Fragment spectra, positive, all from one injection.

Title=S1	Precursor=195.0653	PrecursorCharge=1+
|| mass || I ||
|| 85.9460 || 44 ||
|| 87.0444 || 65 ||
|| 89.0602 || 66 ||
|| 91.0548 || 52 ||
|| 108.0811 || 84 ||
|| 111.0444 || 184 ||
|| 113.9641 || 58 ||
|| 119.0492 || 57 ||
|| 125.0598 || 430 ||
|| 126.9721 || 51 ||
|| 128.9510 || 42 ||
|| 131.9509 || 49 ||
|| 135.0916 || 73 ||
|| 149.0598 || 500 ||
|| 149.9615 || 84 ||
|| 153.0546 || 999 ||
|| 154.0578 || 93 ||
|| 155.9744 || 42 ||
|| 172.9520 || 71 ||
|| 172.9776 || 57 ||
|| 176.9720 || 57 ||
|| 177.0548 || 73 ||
Neutral losses: C2H2O to 153.0546, CH2O2 to 149.0598. Main product ions: 153.0546 C8H9O3+, 149.0598 C9H9O2+. Tentatively Vanillin acetate, COc1cc(C=O)ccc1OC(C)=O or a related isomer (C10H10O4, [M+H]+). Confidence 0.51. Retention 0.4 min.
Possible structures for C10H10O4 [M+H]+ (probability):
- 36% Vanillin acetate, COc1cc(C=O)ccc1OC(C)=O
- 7% (5-formyl-2-methoxyphenyl) acetate, COc1ccc(C=O)cc1OC(C)=O
- 57% none of these

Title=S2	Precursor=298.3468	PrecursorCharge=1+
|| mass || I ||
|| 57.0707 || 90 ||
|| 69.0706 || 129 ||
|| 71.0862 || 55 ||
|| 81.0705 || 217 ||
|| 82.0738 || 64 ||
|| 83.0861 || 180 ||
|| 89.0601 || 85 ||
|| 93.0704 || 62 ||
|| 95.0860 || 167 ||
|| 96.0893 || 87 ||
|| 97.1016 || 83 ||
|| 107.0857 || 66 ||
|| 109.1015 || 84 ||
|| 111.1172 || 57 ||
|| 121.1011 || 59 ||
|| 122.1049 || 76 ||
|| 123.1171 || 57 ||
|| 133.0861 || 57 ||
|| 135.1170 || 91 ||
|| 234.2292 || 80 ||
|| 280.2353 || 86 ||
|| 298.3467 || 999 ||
Main product ions: 97.1016 C7H13+, 83.0861 C6H11+, 69.0706 C5H9+, 57.0707 C4H9+. Best ion formula, uncertain: C20H44N+. Retention 5.4 min.

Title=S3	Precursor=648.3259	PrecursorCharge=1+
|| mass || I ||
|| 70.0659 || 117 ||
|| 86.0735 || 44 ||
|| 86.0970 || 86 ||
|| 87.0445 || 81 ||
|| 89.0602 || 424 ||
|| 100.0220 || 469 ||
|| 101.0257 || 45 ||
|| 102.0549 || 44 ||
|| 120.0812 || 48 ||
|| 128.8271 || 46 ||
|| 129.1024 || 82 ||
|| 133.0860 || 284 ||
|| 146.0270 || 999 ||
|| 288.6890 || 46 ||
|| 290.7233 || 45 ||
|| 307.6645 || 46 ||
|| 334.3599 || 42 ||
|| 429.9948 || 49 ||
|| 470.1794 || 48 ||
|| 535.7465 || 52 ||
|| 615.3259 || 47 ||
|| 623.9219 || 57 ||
Small ions: 133.0860 C6H13O3+, 89.0602 C4H9O2+, 86.0970 C5H12N+. Often a marker: 133.0860 (polyethylene glycol unit), 89.0602 (polyethylene glycol unit); isomers are possible. No formula scored well. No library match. Retention 2.7 min.

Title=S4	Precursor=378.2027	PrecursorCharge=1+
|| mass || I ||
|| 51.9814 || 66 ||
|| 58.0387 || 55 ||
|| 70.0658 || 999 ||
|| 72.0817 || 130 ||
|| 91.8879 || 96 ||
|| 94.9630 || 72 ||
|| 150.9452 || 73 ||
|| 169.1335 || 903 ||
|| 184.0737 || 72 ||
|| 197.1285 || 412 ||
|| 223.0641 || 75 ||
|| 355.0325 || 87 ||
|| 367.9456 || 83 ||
Assigned ions: 197.1285 C10H17N2O2+, 169.1335 C9H17N2O+, 72.0817 C4H10N+, 70.0658 C4H8N+. Tentatively Pro-Val-Tyr, CC(C)C(NC(=O)C1CCCN1)C(=O)NC(Cc1ccc(O)cc1)C(=O)O or a related isomer (C19H27N3O5, [M+H]+). Confidence 0.63. Retention 1.8 min.
Possible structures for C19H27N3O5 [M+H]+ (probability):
- 63% Pro-Val-Tyr, CC(C)C(NC(=O)C1CCCN1)C(=O)NC(Cc1ccc(O)cc1)C(=O)O
- 37% none of these

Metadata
Species: Homo sapiens
Instrument: Q Exactive
Study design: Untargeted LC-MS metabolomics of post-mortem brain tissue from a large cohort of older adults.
This injection: material: brain tissue
Title: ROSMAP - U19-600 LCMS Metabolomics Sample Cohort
